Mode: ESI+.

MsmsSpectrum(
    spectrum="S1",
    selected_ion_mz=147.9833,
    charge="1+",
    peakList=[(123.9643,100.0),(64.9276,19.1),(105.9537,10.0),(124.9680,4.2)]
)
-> Likely inorganic or metal-containing ion. Elutes at 555 s.

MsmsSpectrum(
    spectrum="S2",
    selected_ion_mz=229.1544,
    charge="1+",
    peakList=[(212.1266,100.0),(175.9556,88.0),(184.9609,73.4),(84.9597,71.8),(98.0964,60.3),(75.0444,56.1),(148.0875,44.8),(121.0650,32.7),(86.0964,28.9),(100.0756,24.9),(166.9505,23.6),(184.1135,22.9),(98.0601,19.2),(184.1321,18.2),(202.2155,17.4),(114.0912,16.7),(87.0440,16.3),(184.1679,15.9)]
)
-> Tentative composition C11H21N2O3+. This ion alone may not settle the call. Elutes at 406 s.

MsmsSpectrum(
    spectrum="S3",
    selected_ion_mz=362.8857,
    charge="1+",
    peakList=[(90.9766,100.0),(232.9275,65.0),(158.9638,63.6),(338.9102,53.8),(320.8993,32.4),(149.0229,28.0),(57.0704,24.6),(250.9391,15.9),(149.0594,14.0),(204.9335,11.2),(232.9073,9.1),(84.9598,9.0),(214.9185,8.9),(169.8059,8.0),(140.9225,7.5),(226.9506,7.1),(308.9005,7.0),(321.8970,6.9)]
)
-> Likely inorganic or metal-containing ion. Elutes at 342 s.

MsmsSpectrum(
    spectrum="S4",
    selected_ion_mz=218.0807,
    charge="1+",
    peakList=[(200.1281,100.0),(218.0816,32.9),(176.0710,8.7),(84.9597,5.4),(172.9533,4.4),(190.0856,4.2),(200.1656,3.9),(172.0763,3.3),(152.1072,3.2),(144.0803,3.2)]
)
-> Tentative composition C12H12NO3+. This spectrum alone may not be enough to confirm it. Elutes at 367 s.

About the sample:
Acquired on: Q Exactive
Study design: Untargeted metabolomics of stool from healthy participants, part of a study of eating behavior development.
Method: C18 RP-UHPLC, Q Exactive, positive mode
Run type: blank
Data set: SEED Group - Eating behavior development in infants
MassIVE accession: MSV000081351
